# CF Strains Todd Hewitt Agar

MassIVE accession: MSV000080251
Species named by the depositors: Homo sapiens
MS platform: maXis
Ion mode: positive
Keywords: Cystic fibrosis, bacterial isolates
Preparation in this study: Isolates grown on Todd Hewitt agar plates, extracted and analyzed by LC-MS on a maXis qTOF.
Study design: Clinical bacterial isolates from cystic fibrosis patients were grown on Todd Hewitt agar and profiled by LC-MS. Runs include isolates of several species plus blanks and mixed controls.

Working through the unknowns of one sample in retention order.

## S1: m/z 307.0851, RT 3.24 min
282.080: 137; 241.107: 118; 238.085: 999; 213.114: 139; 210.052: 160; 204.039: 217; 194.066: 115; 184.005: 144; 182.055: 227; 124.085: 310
Candidate ion formulas, none certain: C13H15N4O3S+, score 0.28.

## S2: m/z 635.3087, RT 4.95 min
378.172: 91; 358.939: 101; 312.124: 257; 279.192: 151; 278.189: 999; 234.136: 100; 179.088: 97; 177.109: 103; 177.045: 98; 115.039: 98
Low-mass fragments fit 115.039 C5H7O3+.

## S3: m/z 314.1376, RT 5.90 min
286.107: 129 <C16H16NO4+ (C2H4 lost)>; 270.098: 89; 269.100: 252; 268.096: 999 <C16H14NO3+ (C2H6O lost)>; 258.093: 100; 213.111: 129; 212.106: 374 <C14H14NO+>; 185.115: 115; 184.111: 239 <C13H14N+>; 183.101: 85 <C10H15O3+>
Tentatively Coumarin 314, CCOC(=O)c1cc2cc3c4c(c2oc1=O)CCCN4CCC3 (C18H19NO4, [M+H]+).
Possible structures for C18H19NO4 [M+H]+ (probability): Coumarin 314, CCOC(=O)c1cc2cc3c4c(c2oc1=O)CCCN4CCC3 0.58 | other 0.42

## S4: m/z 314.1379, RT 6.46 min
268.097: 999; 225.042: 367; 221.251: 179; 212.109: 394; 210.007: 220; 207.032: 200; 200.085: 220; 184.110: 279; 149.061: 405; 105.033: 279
Tentatively Coumarin 314, CCOC(=O)c1cc2cc3c4c(c2oc1=O)CCCN4CCC3 (C18H19NO4, [M+H]+).
